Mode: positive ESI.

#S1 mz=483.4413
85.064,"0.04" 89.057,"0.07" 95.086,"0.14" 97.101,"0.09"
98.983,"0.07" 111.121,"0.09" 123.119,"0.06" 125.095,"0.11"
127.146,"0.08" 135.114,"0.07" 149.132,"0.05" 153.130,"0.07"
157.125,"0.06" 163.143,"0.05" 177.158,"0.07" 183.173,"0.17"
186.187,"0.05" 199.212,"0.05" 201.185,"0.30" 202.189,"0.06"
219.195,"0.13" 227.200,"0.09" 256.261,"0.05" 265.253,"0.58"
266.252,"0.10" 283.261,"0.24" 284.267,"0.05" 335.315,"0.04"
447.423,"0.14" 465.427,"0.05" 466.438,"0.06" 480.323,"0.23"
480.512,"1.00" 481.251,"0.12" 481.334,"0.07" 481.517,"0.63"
Likely formula C30H58O4 ([M+H]+, ion C30H59O4+). Some main peaks are unassigned, so the spectrum may be mixed. It comes off at 9.7 min.

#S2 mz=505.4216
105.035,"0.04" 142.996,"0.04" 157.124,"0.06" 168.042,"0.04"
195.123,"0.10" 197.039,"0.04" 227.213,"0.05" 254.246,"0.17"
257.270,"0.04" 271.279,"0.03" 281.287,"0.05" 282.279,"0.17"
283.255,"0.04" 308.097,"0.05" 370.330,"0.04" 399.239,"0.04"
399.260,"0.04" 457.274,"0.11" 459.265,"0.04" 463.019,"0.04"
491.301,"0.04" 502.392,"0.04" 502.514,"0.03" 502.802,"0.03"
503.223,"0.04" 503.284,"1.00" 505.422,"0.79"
Ion formula C30H58NaO4+; adduct and structure open. Another ion of the same compound would help confirm this. It comes off at 9.7 min.

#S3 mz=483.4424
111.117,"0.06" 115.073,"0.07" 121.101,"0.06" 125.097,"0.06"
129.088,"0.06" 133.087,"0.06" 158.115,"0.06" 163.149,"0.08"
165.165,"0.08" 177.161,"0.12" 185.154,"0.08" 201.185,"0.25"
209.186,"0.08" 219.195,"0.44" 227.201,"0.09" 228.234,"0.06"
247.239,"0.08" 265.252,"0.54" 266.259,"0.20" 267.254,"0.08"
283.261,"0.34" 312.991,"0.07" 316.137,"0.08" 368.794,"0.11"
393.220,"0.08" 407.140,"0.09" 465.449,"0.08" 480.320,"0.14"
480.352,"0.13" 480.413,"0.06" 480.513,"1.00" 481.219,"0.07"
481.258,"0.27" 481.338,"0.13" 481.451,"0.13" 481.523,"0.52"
Ion formula C30H59O4+; adduct and structure open. This scan alone may not settle the call. Some main peaks are unassigned, so the spectrum may be mixed. It comes off at 9.7 min.

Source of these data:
Species: Homo sapiens
Acquired on: maXis impact HD
Run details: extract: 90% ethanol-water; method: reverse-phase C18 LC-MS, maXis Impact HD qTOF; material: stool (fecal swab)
Project: American Gut Phase 1 - Metabolomics
Repository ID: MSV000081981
